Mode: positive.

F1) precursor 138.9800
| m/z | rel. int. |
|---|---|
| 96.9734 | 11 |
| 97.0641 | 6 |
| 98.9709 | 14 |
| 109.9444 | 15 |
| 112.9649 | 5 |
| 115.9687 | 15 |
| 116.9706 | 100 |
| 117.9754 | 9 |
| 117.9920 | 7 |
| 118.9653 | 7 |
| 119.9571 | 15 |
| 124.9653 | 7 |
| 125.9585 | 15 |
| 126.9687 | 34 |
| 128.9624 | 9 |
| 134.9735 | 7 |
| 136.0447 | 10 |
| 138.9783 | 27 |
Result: Reads as inorganic or metal-containing ion. (p = 0.80). Elutes at 14.7 min.

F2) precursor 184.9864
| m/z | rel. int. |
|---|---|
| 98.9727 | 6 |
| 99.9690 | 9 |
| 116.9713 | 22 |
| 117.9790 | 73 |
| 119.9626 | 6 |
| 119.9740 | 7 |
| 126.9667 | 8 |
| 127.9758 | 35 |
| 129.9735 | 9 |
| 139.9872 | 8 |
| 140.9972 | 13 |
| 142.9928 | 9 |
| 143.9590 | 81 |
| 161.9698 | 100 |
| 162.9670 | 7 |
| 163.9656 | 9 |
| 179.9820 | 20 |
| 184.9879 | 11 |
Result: Reads as inorganic or metal-containing ion. (p = 0.80). Elutes at 14.7 min.

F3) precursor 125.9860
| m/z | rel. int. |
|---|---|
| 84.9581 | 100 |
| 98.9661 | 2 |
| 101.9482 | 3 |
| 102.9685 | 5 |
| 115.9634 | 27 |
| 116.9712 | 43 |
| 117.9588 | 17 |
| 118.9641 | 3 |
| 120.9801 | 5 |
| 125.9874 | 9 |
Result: Reads as inorganic or metal-containing ion. (p = 0.80). Elutes at 14.7 min.

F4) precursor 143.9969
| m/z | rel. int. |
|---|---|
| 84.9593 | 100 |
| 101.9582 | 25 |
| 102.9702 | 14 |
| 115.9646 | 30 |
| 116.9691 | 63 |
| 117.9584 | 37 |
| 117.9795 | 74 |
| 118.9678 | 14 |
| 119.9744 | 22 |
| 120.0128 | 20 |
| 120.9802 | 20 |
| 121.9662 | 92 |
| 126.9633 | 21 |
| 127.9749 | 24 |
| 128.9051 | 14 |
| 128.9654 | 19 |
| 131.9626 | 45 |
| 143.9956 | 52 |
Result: Reads as inorganic or metal-containing ion. (p = 0.80). Elutes at 14.7 min.

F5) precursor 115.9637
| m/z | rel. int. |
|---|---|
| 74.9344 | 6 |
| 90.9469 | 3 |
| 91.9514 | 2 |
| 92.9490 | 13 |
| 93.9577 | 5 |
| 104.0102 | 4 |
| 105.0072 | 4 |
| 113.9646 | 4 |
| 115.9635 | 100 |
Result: Reads as inorganic or metal-containing ion. This scan alone may not settle the call. (p = 0.77). Elutes at 14.7 min.

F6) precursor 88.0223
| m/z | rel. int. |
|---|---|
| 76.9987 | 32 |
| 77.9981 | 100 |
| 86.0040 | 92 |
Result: The ion is C3H6NS+. This scan alone may not settle the call. Elutes at 14.7 min.

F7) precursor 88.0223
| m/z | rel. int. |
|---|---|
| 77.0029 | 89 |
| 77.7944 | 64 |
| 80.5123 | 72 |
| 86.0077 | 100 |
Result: The ion is C3H6NS+. This scan alone may not settle the call. Elutes at 14.8 min.

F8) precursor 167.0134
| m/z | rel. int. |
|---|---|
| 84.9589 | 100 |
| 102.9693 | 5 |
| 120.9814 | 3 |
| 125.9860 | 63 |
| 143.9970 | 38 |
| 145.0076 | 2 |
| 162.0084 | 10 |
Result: Reads as manganese adduct ion (MnC6H10NO+). (p = 0.63). Elutes at 14.8 min.

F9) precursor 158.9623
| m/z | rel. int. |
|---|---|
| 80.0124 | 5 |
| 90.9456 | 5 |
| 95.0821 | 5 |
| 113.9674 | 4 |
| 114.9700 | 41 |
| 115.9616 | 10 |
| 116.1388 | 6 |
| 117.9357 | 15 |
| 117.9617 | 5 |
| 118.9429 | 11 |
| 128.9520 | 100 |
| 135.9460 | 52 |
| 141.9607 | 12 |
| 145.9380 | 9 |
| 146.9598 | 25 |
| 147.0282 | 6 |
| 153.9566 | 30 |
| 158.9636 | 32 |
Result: Reads as inorganic or metal-containing ion. (p = 0.80). Elutes at 14.8 min.

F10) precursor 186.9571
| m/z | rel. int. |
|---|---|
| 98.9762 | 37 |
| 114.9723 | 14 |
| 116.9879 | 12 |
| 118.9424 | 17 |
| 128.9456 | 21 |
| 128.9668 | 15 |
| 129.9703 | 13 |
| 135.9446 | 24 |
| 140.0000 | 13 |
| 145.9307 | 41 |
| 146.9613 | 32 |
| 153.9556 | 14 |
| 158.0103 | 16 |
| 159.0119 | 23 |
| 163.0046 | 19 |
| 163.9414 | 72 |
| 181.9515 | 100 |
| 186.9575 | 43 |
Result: Reads as inorganic or metal-containing ion. This scan alone may not settle the call. (p = 0.78). Elutes at 14.8 min.

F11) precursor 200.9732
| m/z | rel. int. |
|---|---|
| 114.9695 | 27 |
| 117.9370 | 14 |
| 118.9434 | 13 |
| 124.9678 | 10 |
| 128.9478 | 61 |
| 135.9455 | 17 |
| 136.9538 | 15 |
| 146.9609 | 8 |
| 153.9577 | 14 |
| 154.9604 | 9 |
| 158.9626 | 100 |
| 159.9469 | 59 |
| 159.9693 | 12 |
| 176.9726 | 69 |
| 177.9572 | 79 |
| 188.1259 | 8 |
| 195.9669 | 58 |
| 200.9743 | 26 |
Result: Reads as inorganic or metal-containing ion. (p = 0.80). Elutes at 14.8 min.

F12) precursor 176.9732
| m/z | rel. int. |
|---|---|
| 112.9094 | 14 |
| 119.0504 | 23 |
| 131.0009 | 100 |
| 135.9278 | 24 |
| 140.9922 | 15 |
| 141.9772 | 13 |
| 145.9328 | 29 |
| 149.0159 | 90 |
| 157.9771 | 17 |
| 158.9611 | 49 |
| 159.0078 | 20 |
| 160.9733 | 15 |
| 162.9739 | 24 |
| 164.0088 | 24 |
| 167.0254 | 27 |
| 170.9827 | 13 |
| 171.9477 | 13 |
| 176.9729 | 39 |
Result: Ion formula probably CH7O6P2+. This scan alone may not settle the call. Some main peaks are unassigned, so the spectrum may be mixed. Elutes at 14.9 min.

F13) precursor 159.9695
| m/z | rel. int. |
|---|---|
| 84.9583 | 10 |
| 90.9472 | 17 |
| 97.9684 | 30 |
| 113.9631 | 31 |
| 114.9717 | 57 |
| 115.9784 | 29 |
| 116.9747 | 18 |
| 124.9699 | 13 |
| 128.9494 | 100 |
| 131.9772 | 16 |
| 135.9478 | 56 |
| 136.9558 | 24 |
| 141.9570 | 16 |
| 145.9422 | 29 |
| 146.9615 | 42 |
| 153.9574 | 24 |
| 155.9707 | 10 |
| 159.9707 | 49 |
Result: Reads as inorganic or metal-containing ion. (p = 0.80). Elutes at 14.9 min.

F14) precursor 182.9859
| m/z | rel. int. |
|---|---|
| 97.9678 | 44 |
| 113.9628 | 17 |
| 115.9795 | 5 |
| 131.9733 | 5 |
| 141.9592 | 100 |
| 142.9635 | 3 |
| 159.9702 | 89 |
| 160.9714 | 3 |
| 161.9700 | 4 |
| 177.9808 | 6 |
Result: Reads as inorganic or metal-containing ion. (p = 0.80). Elutes at 14.9 min.

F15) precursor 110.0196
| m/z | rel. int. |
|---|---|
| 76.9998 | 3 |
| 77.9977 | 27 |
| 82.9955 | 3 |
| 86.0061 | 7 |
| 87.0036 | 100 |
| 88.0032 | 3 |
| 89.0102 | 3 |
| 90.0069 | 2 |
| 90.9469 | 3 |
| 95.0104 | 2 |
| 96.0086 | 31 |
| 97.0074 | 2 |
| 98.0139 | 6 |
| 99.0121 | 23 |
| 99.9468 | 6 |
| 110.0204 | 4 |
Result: Reads as magnesium adduct ion (MgC2H7O2Na+). (p = 0.81). Elutes at 14.9 min.

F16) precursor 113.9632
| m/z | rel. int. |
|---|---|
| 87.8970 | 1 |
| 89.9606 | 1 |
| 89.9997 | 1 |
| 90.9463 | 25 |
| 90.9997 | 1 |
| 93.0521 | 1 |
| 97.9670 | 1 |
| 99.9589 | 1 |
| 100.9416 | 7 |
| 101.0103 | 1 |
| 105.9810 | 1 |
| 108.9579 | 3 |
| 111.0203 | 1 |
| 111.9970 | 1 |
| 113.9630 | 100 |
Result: Reads as inorganic or metal-containing ion. (p = 0.80). Elutes at 14.9 min.

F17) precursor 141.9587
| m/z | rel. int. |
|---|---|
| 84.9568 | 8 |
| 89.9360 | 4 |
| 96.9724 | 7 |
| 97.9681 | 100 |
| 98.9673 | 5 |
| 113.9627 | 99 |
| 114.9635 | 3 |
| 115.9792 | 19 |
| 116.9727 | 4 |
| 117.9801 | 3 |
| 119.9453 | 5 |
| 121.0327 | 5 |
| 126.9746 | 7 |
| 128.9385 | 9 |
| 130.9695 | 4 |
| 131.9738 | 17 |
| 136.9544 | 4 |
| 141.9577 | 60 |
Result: Reads as inorganic or metal-containing ion. (p = 0.80). Elutes at 14.9 min.

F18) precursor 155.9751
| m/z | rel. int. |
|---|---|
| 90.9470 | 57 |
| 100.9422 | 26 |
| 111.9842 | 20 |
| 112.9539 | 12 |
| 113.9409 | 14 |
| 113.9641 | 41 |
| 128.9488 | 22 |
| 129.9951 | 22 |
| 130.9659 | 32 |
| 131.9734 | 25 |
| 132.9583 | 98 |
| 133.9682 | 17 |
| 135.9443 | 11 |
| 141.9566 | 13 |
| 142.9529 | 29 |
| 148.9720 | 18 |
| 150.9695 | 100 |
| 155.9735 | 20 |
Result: Reads as inorganic or metal-containing ion. (p = 0.80). Elutes at 15.0 min.

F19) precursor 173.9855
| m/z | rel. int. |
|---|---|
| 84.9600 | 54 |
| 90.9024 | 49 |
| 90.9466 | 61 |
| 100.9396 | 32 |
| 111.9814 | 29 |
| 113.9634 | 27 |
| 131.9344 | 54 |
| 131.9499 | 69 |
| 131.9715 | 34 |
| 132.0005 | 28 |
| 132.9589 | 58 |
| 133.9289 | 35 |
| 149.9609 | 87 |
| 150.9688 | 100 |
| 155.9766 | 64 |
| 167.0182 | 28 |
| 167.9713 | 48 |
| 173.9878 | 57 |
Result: Reads as inorganic or metal-containing ion. This scan alone may not settle the call. (p = 0.78). Elutes at 15.0 min.

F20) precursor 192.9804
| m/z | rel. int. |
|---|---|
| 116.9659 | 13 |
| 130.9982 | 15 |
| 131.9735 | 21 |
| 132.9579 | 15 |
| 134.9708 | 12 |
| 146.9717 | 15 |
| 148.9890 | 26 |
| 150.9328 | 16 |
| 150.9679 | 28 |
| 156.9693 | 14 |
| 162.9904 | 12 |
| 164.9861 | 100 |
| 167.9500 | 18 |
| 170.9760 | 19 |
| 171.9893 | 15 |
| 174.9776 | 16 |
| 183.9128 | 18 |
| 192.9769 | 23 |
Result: Ion formula probably C5H5O6S+. This scan alone may not settle the call. Elutes at 15.0 min.

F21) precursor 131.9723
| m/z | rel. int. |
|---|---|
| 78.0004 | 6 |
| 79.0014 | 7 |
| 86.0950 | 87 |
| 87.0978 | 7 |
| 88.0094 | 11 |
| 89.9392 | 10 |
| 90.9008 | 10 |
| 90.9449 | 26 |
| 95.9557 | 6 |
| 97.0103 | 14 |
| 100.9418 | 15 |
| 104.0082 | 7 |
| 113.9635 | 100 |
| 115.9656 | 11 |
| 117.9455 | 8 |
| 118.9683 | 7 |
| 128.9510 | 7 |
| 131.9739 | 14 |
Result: Reads as inorganic or metal-containing ion. This scan alone may not settle the call. (p = 0.75). Elutes at 15.0 min.

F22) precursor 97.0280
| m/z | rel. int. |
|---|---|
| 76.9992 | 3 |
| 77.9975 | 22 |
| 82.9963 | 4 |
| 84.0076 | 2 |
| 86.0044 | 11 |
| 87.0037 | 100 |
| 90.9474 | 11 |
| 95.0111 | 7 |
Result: Ion formula probably C5H5O2+. This scan alone may not settle the call. Some main peaks are unassigned, so the spectrum may be mixed. Elutes at 15.0 min.

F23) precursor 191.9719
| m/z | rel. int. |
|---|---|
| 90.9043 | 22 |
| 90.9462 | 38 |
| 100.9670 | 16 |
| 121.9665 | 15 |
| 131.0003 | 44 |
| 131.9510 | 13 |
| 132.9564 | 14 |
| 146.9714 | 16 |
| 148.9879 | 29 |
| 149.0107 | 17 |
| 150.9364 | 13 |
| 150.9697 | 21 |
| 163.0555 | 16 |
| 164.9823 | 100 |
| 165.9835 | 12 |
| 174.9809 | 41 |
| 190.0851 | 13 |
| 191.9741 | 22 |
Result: Reads as inorganic or metal-containing ion. This scan alone may not settle the call. (p = 0.77). Elutes at 15.0 min.

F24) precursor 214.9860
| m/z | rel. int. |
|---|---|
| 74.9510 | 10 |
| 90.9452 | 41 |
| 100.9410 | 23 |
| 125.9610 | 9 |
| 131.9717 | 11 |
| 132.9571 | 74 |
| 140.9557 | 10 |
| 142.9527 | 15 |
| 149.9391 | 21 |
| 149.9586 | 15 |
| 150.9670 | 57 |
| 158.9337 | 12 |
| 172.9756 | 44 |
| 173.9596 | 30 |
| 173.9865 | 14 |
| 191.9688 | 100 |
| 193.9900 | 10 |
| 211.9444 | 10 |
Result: Reads as inorganic or metal-containing ion. (p = 0.80). Elutes at 15.0 min.

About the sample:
Species: Mus musculus
Acquired on: maXis
Sample: extract: ethanol-water (9:1); strain: C57Bl/6; treatment: high-fat diet; antibiotics: none; method: reverse phase C18, ESI positive, maXis Impact HD; health: obese no IgA; time: 11 months; genotype: Iga knockout; material: feces
Data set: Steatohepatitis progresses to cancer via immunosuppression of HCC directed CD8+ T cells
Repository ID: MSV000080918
